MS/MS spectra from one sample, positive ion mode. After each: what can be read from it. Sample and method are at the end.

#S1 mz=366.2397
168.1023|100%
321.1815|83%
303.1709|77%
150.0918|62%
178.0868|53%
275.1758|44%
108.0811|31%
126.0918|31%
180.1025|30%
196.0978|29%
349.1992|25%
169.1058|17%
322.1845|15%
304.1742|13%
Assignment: Neutral losses: C2H7N to 321.1815, C3H9NO2 to 275.1758. Ranked ion formulas (unconfirmed): C19H32N3O4+, score 0.53. If right, neutral C19H31N3O4, [M+H]+. If C19H32N3O4+: main product ions: 321.1815 C17H25N2O4+, 303.1709 C17H23N2O3+, 275.1758 C16H23N2O2+, 196.0978 C10H14NO3+, 180.1025 C10H14NO2+, 178.0868 C10H12NO2+, 168.1023 C9H14NO2+, 150.0918 C9H12NO+, 126.0918 C7H12NO+, 108.0811 C7H10N+. tR 3.3 min.

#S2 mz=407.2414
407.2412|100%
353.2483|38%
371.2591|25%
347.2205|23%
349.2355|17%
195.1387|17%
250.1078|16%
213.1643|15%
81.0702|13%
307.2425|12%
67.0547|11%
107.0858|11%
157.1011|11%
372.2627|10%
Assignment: Tentative composition C21H36NaO6+. This scan alone may not settle the call. Confidence 0.78. tR 3.7 min.
Fragment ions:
  67.0547 = C5H7+
  81.0702 = C6H9+
  107.0858 = C8H11+
  157.1011 = C12H13+
  195.1387 = C12H19O2+
  213.1643 = C16H21+
  347.2205 = C19H32NaO4+
  349.2355 = C19H34NaO4+
  407.2412 = C21H36NaO6+ precursor

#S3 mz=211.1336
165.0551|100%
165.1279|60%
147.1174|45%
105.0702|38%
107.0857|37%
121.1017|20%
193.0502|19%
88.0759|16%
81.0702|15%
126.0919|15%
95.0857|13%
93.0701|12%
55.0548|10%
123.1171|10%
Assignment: C12H19O3+; most likely C12H18O3 as [M+H]+. No structure assigned. Confidence 0.90. tR 3.8 min.
Fragment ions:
  55.0548 = C4H7+
  81.0702 = C6H9+
  93.0701 = C7H9+
  95.0857 = C7H11+
  105.0702 = C8H9+
  107.0857 = C8H11+
  121.1017 = C9H13+
  123.1171 = C9H15+
  147.1174 = C11H15+
  165.1279 = C11H17O+

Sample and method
Source: Homo sapiens
Acquired on: Q Exactive
Sample metadata: method: Q Exactive, C18 reverse phase, positive mode; extract: methanol-water (1:1); treatment: omnivore diet; material: feces; material form: aqueous
Study: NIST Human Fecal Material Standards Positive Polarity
